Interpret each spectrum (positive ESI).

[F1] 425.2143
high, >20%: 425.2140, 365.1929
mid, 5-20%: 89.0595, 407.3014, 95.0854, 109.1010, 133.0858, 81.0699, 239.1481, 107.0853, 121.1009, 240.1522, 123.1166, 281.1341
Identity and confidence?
Likely formula C20H34O8 ([M+Na]+, ion C20H34NaO8+). A better scan would help confirm this. Retention 647 s.
Peak formulas, by exact mass: m/z 81.0699 C6H9+; m/z 89.0595 C4H9O2+; m/z 95.0854 C7H11+; m/z 107.0853 C8H11+; m/z 109.1010 C8H13+; m/z 123.1166 C9H15+; m/z 239.1481 C10H23O6+; m/z 365.1929 C18H30NaO6+ (C2H4O2 lost); m/z 425.2140 C20H34NaO8+ (precursor)

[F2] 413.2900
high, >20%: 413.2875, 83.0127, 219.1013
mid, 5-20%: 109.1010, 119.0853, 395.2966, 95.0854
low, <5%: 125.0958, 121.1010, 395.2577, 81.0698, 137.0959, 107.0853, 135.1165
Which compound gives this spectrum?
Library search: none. Formula candidates: C23H41O6+ (90% of fragment height). By mass alone: 137.0959 C9H13O+, 135.1165 C10H15+, 125.0958 C8H13O+, 119.0853 C9H11+, 109.1010 C8H13+, 107.0853 C8H11+, 95.0854 C7H11+, 83.0127 C4H3O2+, 81.0698 C6H9+. Retention 647 s.

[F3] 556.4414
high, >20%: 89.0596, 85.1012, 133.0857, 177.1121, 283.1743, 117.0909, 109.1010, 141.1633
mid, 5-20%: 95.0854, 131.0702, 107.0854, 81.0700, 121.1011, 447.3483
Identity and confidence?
Tentatively Octaethylene glycol monododecyl ether, CCCCCCCCCCCCOCCOCCOCCOCCOCCOCCOCCOCCO or a related isomer (C28H58O9, [M+NH4]+). Class: Organooxygen compounds. Retention 648 s.
Peak formulas, by exact mass: m/z 81.0700 C6H9+; m/z 85.1012 C6H13+; m/z 89.0596 C4H9O2+; m/z 95.0854 C7H11+; m/z 107.0854 C8H11+; m/z 109.1010 C8H13+; m/z 117.0909 C6H13O2+; m/z 131.0702 C6H11O3+; m/z 141.1633 C10H21+; m/z 177.1121 C8H17O4+; m/z 283.1743 C12H27O7+
Structure candidates for C28H58O9 [M+NH4]+, most likely first: CCCCCCCCCCOCC(C)OCC(C)OCCOCCOCCOCCOCCOCCO: 0.30; Octaethylene glycol monododecyl ether, CCCCCCCCCCCCOCCOCCOCCOCCOCCOCCOCCOCCO: 0.12; none of these: 0.58

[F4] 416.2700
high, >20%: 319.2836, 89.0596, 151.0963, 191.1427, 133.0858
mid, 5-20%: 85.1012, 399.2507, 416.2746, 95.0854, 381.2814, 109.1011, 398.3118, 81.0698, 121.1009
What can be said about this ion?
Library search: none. No formula scored well. By mass alone: 151.0963 C6H15O4+, 109.1011 C8H13+, 95.0854 C7H11+, 89.0596 C4H9O2+, 85.1012 C6H13+, 81.0698 C6H9+. Often a marker: 89.0596 (polyethylene glycol unit); isomers are possible. Retention 649 s.

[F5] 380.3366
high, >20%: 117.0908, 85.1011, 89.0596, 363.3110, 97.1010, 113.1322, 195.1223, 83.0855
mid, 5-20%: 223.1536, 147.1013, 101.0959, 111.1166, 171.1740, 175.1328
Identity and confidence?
Likely 3,6,9,12-Tetraoxatetracosan-1-ol, CCCCCCCCCCCCOCCOCCOCCOCCO or a close isomer (C20H42O5, [M+NH4]+). Class: Organooxygen compounds. Retention 649 s.
Peak formulas, by exact mass: m/z 83.0855 C6H11+; m/z 85.1011 C6H13+; m/z 97.1010 C7H13+; m/z 101.0959 C6H13O+; m/z 111.1166 C8H15+; m/z 113.1322 C8H17+; m/z 117.0908 C6H13O2+; m/z 147.1013 C7H15O3+; m/z 171.1740 C11H23O+; m/z 175.1328 C9H19O3+; m/z 195.1223 C8H19O5+; m/z 223.1536 C10H23O5+
Structure candidates for C20H42O5 [M+NH4]+, most likely first: 3,6,9,12-Tetraoxatetracosan-1-ol, CCCCCCCCCCCCOCCOCCOCCOCCO: 0.41; CCCCCCCCOCC(C)OCC(C)OCC(C)OCC(C)O: 0.05; none of these: 0.54

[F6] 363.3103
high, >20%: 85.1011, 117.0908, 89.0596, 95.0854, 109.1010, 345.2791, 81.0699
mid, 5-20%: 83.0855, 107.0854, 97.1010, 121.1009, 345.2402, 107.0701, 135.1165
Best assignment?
Likely formula C20H42O5 ([M+H]+, ion C20H43O5+). Retention 650 s.
Peak formulas, by exact mass: m/z 81.0699 C6H9+; m/z 83.0855 C6H11+; m/z 85.1011 C6H13+; m/z 95.0854 C7H11+; m/z 97.1010 C7H13+; m/z 107.0701 C4H11O3+; m/z 107.0854 C8H11+; m/z 109.1010 C8H13+; m/z 117.0908 C6H13O2+; m/z 135.1165 C10H15+

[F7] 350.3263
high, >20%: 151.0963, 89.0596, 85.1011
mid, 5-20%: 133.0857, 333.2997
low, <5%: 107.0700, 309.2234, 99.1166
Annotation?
Tentatively 2-[2-(2-tridecoxyethoxy)ethoxy]ethanol, CCCCCCCCCCCCCOCCOCCOCCO or a related isomer (C19H40O4, [M+NH4]+). Class: Organooxygen compounds. Retention 652 s.
Peak formulas, by exact mass: m/z 85.1011 C6H13+; m/z 107.0700 C4H11O3+; m/z 151.0963 C6H15O4+; m/z 333.2997 C19H41O4+ (NH3 lost)
Structure candidates for C19H40O4 [M+NH4]+, most likely first: 2-[2-(2-tridecoxyethoxy)ethoxy]ethanol, CCCCCCCCCCCCCOCCOCCOCCO: 0.57; none of these: 0.43

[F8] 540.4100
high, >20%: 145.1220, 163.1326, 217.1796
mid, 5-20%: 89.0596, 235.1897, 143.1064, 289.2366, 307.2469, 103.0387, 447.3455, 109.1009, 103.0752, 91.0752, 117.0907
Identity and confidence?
Likely formula C27H54O9 ([M+NH4]+, ion C27H58NO9+). Retention 652 s.
Peak formulas, by exact mass: m/z 89.0596 C4H9O2+; m/z 91.0752 C4H11O2+; m/z 103.0387 C4H7O3+; m/z 103.0752 C5H11O2+; m/z 109.1009 C8H13+; m/z 117.0907 C6H13O2+; m/z 143.1064 C8H15O2+; m/z 145.1220 C8H17O2+; m/z 163.1326 C8H19O3+; m/z 217.1796 C12H25O3+; m/z 235.1897 C12H27O4+; m/z 289.2366 C16H33O4+; m/z 307.2469 C16H35O5+

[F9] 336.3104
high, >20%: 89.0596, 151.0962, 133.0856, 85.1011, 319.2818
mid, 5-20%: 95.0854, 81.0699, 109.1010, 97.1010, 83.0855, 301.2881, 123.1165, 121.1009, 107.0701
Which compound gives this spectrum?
Tentatively Triethylene Glycol Monododecyl Ether, CCCCCCCCCCCCOCCOCCOCCO or a related isomer (C18H38O4, [M+NH4]+). Retention 653 s.
Peak formulas, by exact mass: m/z 81.0699 C6H9+; m/z 83.0855 C6H11+; m/z 85.1011 C6H13+; m/z 95.0854 C7H11+; m/z 97.1010 C7H13+; m/z 107.0701 C4H11O3+; m/z 109.1010 C8H13+; m/z 123.1165 C9H15+; m/z 151.0962 C6H15O4+
Structure candidates for C18H38O4 [M+NH4]+, most likely first: Triethylene Glycol Monododecyl Ether, CCCCCCCCCCCCOCCOCCOCCO: 0.69; none of these: 0.31

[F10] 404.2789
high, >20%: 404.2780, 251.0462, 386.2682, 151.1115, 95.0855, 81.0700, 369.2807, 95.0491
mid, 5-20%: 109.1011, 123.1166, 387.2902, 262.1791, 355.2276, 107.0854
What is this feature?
Ion formula C24H38NO4+; adduct and structure open. Retention 653 s.
Peak formulas, by exact mass: m/z 81.0700 C6H9+; m/z 95.0491 C6H7O+; m/z 95.0855 C7H11+; m/z 107.0854 C8H11+; m/z 109.1011 C8H13+; m/z 123.1166 C9H15+; m/z 151.1115 C10H15O+; m/z 262.1791 C16H24NO2+; m/z 386.2682 C24H36NO3+ (H2O lost); m/z 404.2780 C24H38NO4+ (precursor)

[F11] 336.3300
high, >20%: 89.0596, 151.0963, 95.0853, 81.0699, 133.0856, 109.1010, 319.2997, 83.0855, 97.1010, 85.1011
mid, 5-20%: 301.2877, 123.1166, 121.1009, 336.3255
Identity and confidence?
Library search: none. No formula scored well. By mass alone: 123.1166 C9H15+, 109.1010 C8H13+, 97.1010 C7H13+, 95.0853 C7H11+, 89.0596 C4H9O2+, 85.1011 C6H13+, 83.0855 C6H11+, 81.0699 C6H9+. Often a marker: 89.0596 (polyethylene glycol unit); isomers are possible. Retention 654 s.

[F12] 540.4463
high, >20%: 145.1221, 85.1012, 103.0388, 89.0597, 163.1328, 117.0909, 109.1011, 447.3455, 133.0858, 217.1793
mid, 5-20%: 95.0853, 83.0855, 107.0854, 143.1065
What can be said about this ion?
Likely formula C28H58O8 ([M+NH4]+, ion C28H62NO8+). Class: Organooxygen compounds. Retention 655 s.
Peak formulas, by exact mass: m/z 83.0855 C6H11+; m/z 85.1012 C6H13+; m/z 95.0853 C7H11+; m/z 103.0388 C4H7O3+; m/z 107.0854 C8H11+; m/z 109.1011 C8H13+; m/z 117.0909 C6H13O2+; m/z 143.1065 C8H15O2+; m/z 145.1221 C8H17O2+; m/z 163.1328 C8H19O3+; m/z 217.1793 C12H25O3+
Structure candidates for C28H58O8 [M+NH4]+, most likely first: Poly THF n7, OCCCCOCCCCOCCCCOCCCCOCCCCOCCCCOCCCCO: 0.22; none of these: 0.78

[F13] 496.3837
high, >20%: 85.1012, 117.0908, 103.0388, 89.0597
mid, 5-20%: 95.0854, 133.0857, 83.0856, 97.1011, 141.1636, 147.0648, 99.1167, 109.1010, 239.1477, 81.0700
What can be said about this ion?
Likely formula C25H50O8 ([M+NH4]+, ion C25H54NO8+). A better scan would help confirm this. Retention 656 s.
Peak formulas, by exact mass: m/z 81.0700 C6H9+; m/z 83.0856 C6H11+; m/z 85.1012 C6H13+; m/z 89.0597 C4H9O2+; m/z 95.0854 C7H11+; m/z 97.1011 C7H13+; m/z 99.1167 C7H15+; m/z 103.0388 C4H7O3+; m/z 109.1010 C8H13+; m/z 117.0908 C6H13O2+; m/z 141.1636 C10H21+; m/z 147.0648 C6H11O4+; m/z 239.1477 C10H23O6+

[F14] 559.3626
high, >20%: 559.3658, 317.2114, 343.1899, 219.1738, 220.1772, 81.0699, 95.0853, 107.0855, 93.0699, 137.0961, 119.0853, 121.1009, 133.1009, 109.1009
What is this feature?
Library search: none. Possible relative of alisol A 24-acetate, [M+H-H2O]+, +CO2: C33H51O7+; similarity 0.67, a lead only. Formula candidates: C33H51O7+ (86% of fragment height). The first would be C33H50O7 as [M+H]+. Assuming C33H51O7+: assigned ions: 343.1899 C21H27O4+, 317.2114 C20H29O3+, 219.1738 C15H23O+, 137.0961 C9H13O+, 119.0853 C9H11+, 109.1009 C8H13+, 107.0855 C8H11+, 95.0853 C7H11+, 93.0699 C7H9+, 81.0699 C6H9+. Retention 656 s.

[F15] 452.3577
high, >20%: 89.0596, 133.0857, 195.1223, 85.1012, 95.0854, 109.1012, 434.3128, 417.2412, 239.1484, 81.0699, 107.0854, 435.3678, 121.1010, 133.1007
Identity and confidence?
Likely formula C23H46O7 ([M+NH4]+, ion C23H50NO7+). A better scan would help confirm this. Retention 657 s.
Peak formulas, by exact mass: m/z 81.0699 C6H9+; m/z 85.1012 C6H13+; m/z 89.0596 C4H9O2+; m/z 95.0854 C7H11+; m/z 107.0854 C8H11+; m/z 109.1012 C8H13+; m/z 195.1223 C8H19O5+; m/z 239.1484 C10H23O6+
Structure candidates for C23H46O7 [M+NH4]+, most likely first: CCCCCCCCCCCCCOC(=O)COCCOCCOCCOCCO: 0.34; CCCCCCCCCCCCCOCCOCCOCCOCCOCC(=O)O: 0.04; none of these: 0.62

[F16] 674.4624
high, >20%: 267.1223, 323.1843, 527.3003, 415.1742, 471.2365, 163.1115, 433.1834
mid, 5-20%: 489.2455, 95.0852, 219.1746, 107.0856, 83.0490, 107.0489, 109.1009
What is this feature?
[M+NH4]+ of C39H60O8, probably CC(C)(C)c1cc(CCC(=O)OCC(CO)(CO)COC(=O)CCc2cc(C(C)(C)C)c(O)c(C(C)(C)C)c2)cc(C(C)(C)C)c1O. Retention 659 s.
Peak formulas, by exact mass: m/z 83.0490 C5H7O+; m/z 95.0852 C7H11+; m/z 107.0489 C7H7O+ hydroxybenzyl; m/z 107.0856 C8H11+; m/z 109.1009 C8H13+; m/z 163.1115 C11H15O+; m/z 219.1746 C15H23O+ from *Cc1cc(C(C)(C)C)c(O)c(C(C)(C)C)c1; m/z 267.1223 C14H19O5+; m/z 323.1843 C18H27O5+
Structure candidates for C39H60O8 [M+NH4]+, most likely first: CC(C)(C)c1cc(CCC(=O)OCC(CO)(CO)COC(=O)CCc2cc(C(C)(C)C)c(O)c(C(C)(C)C)c2)cc(C(C)(C)C)c1O: 0.74; none of these: 0.26

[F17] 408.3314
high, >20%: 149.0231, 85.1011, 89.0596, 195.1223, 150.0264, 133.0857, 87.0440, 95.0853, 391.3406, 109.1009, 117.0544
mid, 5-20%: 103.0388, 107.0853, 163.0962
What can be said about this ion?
Likely formula C21H42O6 ([M+NH4]+, ion C21H46NO6+). Retention 659 s.
Peak formulas, by exact mass: m/z 85.1011 C6H13+; m/z 87.0440 C4H7O2+; m/z 95.0853 C7H11+; m/z 103.0388 C4H7O3+; m/z 107.0853 C8H11+; m/z 109.1009 C8H13+; m/z 117.0544 C5H9O3+; m/z 163.0962 C7H15O4+; m/z 195.1223 C8H19O5+

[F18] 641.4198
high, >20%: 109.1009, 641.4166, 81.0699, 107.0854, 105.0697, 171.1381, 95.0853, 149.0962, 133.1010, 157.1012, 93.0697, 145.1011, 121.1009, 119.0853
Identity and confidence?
Likely formula C42H56O5 ([M+H]+, ion C42H57O5+). A better scan would help confirm this. Retention 660 s.
Peak formulas, by exact mass: m/z 81.0699 C6H9+; m/z 93.0697 C7H9+; m/z 95.0853 C7H11+; m/z 105.0697 C8H9+; m/z 107.0854 C8H11+; m/z 109.1009 C8H13+; m/z 119.0853 C9H11+; m/z 149.0962 C10H13O+; m/z 157.1012 C12H13+; m/z 171.1381 C10H19O2+; m/z 641.4166 C42H57O5+ (precursor)
Structure candidates for C42H58O6 [M+H-H2O]+, most likely first: Fucoxanthin, CC(=O)OC1CC(C)(C)C(=C=CC(C)=CC=CC(C)=CC=CC=C(C)C=CC=C(C)C(=O)CC23OC2(C)CC(O)CC3(C)C)C(C)(O)C1: 0.18; none of these: 0.82

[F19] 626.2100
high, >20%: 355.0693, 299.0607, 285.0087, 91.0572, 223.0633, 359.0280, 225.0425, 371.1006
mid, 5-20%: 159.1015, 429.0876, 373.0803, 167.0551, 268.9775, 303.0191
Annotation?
Reads as siloxane background ion. Retention 660 s.

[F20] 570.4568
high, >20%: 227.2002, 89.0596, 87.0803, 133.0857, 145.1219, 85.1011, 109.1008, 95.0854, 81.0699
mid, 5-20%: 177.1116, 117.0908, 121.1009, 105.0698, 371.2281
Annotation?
Ion formula probably C29H64NO9+. A better scan would help confirm this. Retention 661 s.
Peak formulas, by exact mass: m/z 81.0699 C6H9+; m/z 85.1011 C6H13+; m/z 87.0803 C5H11O+; m/z 89.0596 C4H9O2+; m/z 95.0854 C7H11+; m/z 105.0698 C8H9+; m/z 109.1008 C8H13+; m/z 117.0908 C6H13O2+; m/z 145.1219 C8H17O2+; m/z 177.1116 C8H17O4+; m/z 227.2002 C14H27O2+

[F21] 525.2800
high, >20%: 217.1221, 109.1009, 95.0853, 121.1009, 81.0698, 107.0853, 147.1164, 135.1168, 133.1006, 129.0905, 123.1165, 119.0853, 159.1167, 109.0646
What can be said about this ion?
Ion formula probably C29H42NaO7+. This ion alone may not settle the call. Retention 661 s.
Peak formulas, by exact mass: m/z 81.0698 C6H9+; m/z 95.0853 C7H11+; m/z 107.0853 C8H11+; m/z 109.0646 C7H9O+; m/z 109.1009 C8H13+; m/z 119.0853 C9H11+; m/z 123.1165 C9H15+; m/z 129.0905 C7H13O2+; m/z 135.1168 C10H15+; m/z 147.1164 C11H15+; m/z 217.1221 C14H17O2+

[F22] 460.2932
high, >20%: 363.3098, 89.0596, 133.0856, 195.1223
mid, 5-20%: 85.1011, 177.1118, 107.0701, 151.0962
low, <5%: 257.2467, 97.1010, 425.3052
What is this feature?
Likely CCCCCCCCCCCCOCCOCCOCCOCCOS(=O)(=O)O or a close isomer (C20H42O8S, [M+NH4]+). Retention 662 s.
Peak formulas, by exact mass: m/z 85.1011 C6H13+; m/z 89.0596 C4H9O2+; m/z 107.0701 C4H11O3+; m/z 151.0962 C6H15O4+; m/z 177.1118 C8H17O4+; m/z 195.1223 C8H19O5+; m/z 257.2467 C16H33O2+; m/z 363.3098 C20H43O5+ (H3NO3S lost)
Structure candidates for C20H42O8S [M+NH4]+, most likely first: CCCCCCCCCCCCOCCOCCOCCOCCOS(=O)(=O)O: 0.75; none of these: 0.25

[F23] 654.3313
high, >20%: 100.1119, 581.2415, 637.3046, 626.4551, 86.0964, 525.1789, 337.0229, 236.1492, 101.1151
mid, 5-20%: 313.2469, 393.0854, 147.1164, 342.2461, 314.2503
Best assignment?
Ion formula probably C33H54NO8P2+. A better scan would help confirm this. Retention 662 s.
Peak formulas, by exact mass: m/z 147.1164 C11H15+; m/z 236.1492 C10H22NO5+; m/z 337.0229 C11H15O8P2+; m/z 393.0854 C15H23O8P2+; m/z 525.1789 C25H35O8P2+; m/z 581.2415 C29H43O8P2+ (C4H11N lost); m/z 637.3046 C33H51O8P2+ (NH3 lost)

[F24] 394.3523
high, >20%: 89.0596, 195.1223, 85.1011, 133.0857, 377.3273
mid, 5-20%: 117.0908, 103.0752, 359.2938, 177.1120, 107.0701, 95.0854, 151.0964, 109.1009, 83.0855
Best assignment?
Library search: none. No formula scored well. By mass alone: 151.0964 C6H15O4+, 117.0908 C6H13O2+, 109.1009 C8H13+, 107.0701 C4H11O3+, 103.0752 C5H11O2+, 95.0854 C7H11+, 89.0596 C4H9O2+, 85.1011 C6H13+, 83.0855 C6H11+. Often a marker: 89.0596 (polyethylene glycol unit); isomers are possible. Retention 663 s.

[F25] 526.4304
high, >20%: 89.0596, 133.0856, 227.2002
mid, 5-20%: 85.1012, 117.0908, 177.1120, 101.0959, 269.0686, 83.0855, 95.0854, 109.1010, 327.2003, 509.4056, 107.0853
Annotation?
Likely formula C27H56O8 ([M+NH4]+, ion C27H60NO8+). Retention 663 s.
Peak formulas, by exact mass: m/z 83.0855 C6H11+; m/z 85.1012 C6H13+; m/z 95.0854 C7H11+; m/z 101.0959 C6H13O+; m/z 107.0853 C8H11+; m/z 109.1010 C8H13+; m/z 117.0908 C6H13O2+; m/z 227.2002 C14H27O2+; m/z 327.2003 C14H31O8+
Structure candidates for C27H56O8 [M+NH4]+, most likely first: CCCCCCCCCCCCCOCCOCCOCCOCCOCCOCCOCCO: 0.45; CC(C)CCCCCCCCCCOCCOCCOCCOCCOCCOCCOCCO: 0.06; none of these: 0.49

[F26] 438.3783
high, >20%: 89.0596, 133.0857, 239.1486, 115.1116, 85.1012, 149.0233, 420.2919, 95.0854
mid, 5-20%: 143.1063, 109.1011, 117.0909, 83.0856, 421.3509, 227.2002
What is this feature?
Ion formula probably C23H52NO6+. Class: Organooxygen compounds. Retention 664 s.
Peak formulas, by exact mass: m/z 83.0856 C6H11+; m/z 85.1012 C6H13+; m/z 95.0854 C7H11+; m/z 109.1011 C8H13+; m/z 115.1116 C7H15O+; m/z 117.0909 C6H13O2+; m/z 143.1063 C8H15O2+; m/z 227.2002 C14H27O2+; m/z 239.1486 C10H23O6+; m/z 421.3509 C23H49O6+ (NH3 lost)
Structure candidates for C23H48O6 [M+NH4]+, most likely first: 2-[2-[2-[2-(2-tridecoxyethoxy)ethoxy]ethoxy]ethoxy]ethanol, CCCCCCCCCCCCCOCCOCCOCCOCCOCCO: 0.32; none of these: 0.68

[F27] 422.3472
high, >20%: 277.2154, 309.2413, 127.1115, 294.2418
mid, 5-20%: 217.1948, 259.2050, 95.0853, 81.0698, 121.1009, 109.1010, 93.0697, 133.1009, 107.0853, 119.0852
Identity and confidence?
Likely formula C22H44O6 ([M+NH4]+, ion C22H48NO6+). A better scan would help confirm this. Retention 664 s.
Peak formulas, by exact mass: m/z 81.0698 C6H9+; m/z 93.0697 C7H9+; m/z 95.0853 C7H11+; m/z 107.0853 C8H11+; m/z 109.1010 C8H13+; m/z 119.0852 C9H11+; m/z 127.1115 C8H15O+; m/z 217.1948 C16H25+; m/z 309.2413 C19H33O3+
Structure candidates for C22H44O6 [M+NH4]+, most likely first: 2-[2-[2-(2-dodecoxyethoxy)ethoxy]ethoxy]ethyl acetate, CCCCCCCCCCCCOCCOCCOCCOCCOC(C)=O: 0.19; methyl 3-[2-[2-(2-dodecoxyethoxy)ethoxy]ethoxy]propanoate, CCCCCCCCCCCCOCCOCCOCCOCCC(=O)OC: 0.11; none of these: 0.70

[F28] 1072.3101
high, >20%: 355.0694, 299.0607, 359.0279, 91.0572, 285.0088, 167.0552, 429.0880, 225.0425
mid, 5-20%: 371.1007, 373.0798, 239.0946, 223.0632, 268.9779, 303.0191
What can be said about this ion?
Reads as siloxane background ion. Retention 665 s.

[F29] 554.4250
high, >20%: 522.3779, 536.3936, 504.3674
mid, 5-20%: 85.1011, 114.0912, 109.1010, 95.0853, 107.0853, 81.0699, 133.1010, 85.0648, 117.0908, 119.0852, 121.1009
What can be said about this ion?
Likely formula C28H56O9 ([M+NH4]+, ion C28H60NO9+). Retention 665 s.
